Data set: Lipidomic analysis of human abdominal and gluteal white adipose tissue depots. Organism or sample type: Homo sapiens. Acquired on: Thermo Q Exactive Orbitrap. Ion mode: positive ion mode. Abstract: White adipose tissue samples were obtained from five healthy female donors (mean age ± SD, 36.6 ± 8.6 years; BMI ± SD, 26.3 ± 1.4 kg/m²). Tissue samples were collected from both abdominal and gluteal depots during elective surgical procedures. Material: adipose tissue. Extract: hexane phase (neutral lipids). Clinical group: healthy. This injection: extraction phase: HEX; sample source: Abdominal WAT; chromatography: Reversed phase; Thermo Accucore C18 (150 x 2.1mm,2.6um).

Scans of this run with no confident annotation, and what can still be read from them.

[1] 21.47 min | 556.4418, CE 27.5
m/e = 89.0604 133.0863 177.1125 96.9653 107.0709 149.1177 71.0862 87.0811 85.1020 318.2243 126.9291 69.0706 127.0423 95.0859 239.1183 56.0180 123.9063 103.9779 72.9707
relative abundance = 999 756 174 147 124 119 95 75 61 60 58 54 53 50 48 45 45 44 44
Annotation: [M+NH4]+ of C28H58O9; a weak lead is Octaethylene glycol monododecyl ether, CCCCCCCCCCCCOCCOCCOCCOCCOCCOCCOCCOCCO or something close to it. Likely class: Organooxygen compounds.
Candidates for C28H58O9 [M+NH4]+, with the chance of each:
- Octaethylene glycol monododecyl ether, CCCCCCCCCCCCOCCOCCOCCOCCOCCOCCOCCOCCO: 0.43
- other: 0.57
Annotated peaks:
- 69.0706: C5H9+
- 71.0862: C5H11+
- 85.1020: C6H13+
- 87.0811: C5H11O+
- 89.0604: C4H9O2+
- 95.0859: C7H11+
- 107.0709: C4H11O3+
- 133.0863: C6H13O3+
- 177.1125: C8H17O4+

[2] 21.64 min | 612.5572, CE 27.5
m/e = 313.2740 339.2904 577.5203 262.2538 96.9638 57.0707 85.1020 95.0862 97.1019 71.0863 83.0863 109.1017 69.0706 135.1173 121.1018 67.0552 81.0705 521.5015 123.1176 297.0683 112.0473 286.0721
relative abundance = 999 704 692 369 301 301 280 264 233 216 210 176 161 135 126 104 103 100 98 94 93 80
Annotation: Composition C37H74NO5+; not identified further. Likely class: Glycerolipids.
Annotated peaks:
- 57.0707: C4H9+
- 67.0552: C5H7+
- 69.0706: C5H9+
- 71.0863: C5H11+
- 81.0705: C6H9+
- 83.0863: C6H11+
- 85.1020: C6H13+
- 95.0862: C7H11+
- 97.1019: C7H13+
- 109.1017: C8H13+
- 262.2538: C18H32N+
- 339.2904: C21H39O3+
- 577.5203: C37H69O4+ (loss of H2O + NH3)

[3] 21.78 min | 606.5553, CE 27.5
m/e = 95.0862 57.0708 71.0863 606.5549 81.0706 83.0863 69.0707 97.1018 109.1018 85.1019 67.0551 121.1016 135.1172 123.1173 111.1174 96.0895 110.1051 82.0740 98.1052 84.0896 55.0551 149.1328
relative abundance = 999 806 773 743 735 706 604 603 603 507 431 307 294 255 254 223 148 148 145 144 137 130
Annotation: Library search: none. Formula: undetermined. Fragments with one fitting formula: 111.1174 C8H15+, 109.1018 C8H13+, 97.1018 C7H13+, 95.0862 C7H11+, 85.1019 C6H13+, 83.0863 C6H11+, 81.0706 C6H9+, 71.0863 C5H11+, 69.0707 C5H9+, 67.0551 C5H7+.

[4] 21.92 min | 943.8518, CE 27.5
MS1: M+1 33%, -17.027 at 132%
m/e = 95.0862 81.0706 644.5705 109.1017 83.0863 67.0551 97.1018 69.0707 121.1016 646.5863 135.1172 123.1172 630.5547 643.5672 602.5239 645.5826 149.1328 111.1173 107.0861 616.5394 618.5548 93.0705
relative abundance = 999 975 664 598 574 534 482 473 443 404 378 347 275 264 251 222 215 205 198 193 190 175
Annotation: Ion formula probably C60H112NO6+.

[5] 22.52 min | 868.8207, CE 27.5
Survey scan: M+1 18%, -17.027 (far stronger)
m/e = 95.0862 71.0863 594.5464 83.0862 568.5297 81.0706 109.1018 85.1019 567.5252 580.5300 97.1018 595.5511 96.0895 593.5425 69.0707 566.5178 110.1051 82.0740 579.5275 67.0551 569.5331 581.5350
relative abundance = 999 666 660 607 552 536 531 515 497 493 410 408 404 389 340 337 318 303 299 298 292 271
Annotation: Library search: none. Formula: undetermined. Fragments with one fitting formula: 109.1018 C8H13+, 97.1018 C7H13+, 95.0862 C7H11+, 85.1019 C6H13+, 83.0862 C6H11+, 81.0706 C6H9+, 71.0863 C5H11+, 69.0707 C5H9+, 67.0551 C5H7+.

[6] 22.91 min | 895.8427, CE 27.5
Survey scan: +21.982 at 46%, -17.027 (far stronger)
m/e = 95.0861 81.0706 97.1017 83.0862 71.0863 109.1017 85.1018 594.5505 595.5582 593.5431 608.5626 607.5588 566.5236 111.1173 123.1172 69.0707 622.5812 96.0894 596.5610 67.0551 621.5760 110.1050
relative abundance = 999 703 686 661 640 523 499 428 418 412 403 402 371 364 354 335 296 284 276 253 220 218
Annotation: Ion formula probably C55H111N2O6+. Another ion of the same compound would help confirm this.
Annotated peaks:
- 67.0551: C5H7+
- 69.0707: C5H9+
- 71.0863: C5H11+
- 81.0706: C6H9+
- 83.0862: C6H11+
- 85.1018: C6H13+
- 95.0861: C7H11+
- 97.1017: C7H13+
- 109.1017: C8H13+
- 111.1173: C8H15+
- 594.5505: C37H72NO4+
- 608.5626: C38H74NO4+
- 622.5812: C39H76NO4+

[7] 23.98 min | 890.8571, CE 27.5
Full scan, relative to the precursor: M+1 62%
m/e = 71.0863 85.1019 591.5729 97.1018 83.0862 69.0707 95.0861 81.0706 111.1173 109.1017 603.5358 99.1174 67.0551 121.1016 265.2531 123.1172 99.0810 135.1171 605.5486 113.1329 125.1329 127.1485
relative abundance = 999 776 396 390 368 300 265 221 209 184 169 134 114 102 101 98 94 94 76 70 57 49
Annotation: Ion formula probably C57H112NO5+.
Annotated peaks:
- 67.0551: C5H7+
- 69.0707: C5H9+
- 71.0863: C5H11+
- 81.0706: C6H9+
- 83.0862: C6H11+
- 85.1019: C6H13+
- 95.0861: C7H11+
- 97.1018: C7H13+
- 99.0810: C6H11O+
- 99.1174: C7H15+
- 109.1017: C8H13+
- 111.1173: C8H15+
- 113.1329: C8H17+
- 125.1329: C9H17+
- 127.1485: C9H19+
- 265.2531: C18H33O+
- 591.5729: C39H75O3+

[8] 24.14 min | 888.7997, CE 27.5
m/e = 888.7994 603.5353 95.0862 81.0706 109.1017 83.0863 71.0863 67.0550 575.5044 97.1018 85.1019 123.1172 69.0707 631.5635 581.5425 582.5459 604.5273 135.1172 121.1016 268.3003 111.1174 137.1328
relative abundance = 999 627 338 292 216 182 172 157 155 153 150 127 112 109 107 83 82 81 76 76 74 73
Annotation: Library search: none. Formula: undetermined. Fragments with one fitting formula: 111.1174 C8H15+, 109.1017 C8H13+, 97.1018 C7H13+, 95.0862 C7H11+, 85.1019 C6H13+, 83.0863 C6H11+, 81.0706 C6H9+, 71.0863 C5H11+, 69.0707 C5H9+, 67.0550 C5H7+. The spectrum may be mixed.

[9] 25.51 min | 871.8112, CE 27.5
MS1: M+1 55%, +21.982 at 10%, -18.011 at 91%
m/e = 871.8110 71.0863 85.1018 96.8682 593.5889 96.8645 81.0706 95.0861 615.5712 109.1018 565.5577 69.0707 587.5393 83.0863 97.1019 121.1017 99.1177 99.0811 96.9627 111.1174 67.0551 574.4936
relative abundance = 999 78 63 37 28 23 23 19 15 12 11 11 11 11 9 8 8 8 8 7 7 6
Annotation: Ion formula probably C55H108NaO5+. Likely class: Glycerolipids.
Annotated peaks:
- 67.0551: C5H7+
- 69.0707: C5H9+
- 71.0863: C5H11+
- 81.0706: C6H9+
- 83.0863: C6H11+
- 85.1018: C6H13+
- 95.0861: C7H11+
- 97.1019: C7H13+
- 99.0811: C6H11O+
- 99.1177: C7H15+
- 109.1018: C8H13+
- 111.1174: C8H15+
- 565.5577: C37H73O3+
- 587.5393: C37H72NaO3+
- 593.5889: C39H77O3+
- 615.5712: C39H76NaO3+
- 871.8110: precursor

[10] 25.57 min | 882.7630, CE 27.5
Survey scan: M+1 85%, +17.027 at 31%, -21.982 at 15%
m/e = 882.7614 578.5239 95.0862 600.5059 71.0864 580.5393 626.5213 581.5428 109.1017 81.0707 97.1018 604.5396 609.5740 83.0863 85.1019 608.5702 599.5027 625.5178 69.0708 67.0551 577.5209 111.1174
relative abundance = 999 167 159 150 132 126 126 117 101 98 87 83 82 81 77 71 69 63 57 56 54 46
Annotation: Composition C55H102NaO6+; not identified further. Likely class: Glycerolipids. What was isolated is the M+1 isotope of that ion.

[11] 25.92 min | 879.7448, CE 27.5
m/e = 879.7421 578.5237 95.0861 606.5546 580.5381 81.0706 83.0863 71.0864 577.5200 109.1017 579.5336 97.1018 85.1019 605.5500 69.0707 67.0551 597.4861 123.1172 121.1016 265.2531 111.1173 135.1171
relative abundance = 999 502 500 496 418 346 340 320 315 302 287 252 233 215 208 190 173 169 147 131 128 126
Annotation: Ion formula probably C55H100NaO6+. Likely class: Glycerolipids. A better scan would help confirm this. The spectrum may be mixed.
Annotated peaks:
- 67.0551: C5H7+
- 69.0707: C5H9+
- 71.0864: C5H11+
- 81.0706: C6H9+
- 83.0863: C6H11+
- 85.1019: C6H13+
- 95.0861: C7H11+
- 97.1018: C7H13+
- 109.1017: C8H13+
- 111.1173: C8H15+
- 265.2531: C18H33O+
- 579.5336: C35H72NaO4+
- 605.5500: C37H74NaO4+
- 879.7421: precursor

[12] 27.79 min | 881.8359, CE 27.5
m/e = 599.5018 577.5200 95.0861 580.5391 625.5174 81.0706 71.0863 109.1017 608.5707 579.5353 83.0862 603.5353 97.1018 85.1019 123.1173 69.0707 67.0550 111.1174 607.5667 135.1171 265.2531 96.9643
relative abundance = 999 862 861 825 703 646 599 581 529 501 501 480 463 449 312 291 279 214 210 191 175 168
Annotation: Composition C55H110NO6+; not identified further. Likely class: Glycerolipids. What was isolated is the M+1 isotope of that ion. The spectrum may be mixed.
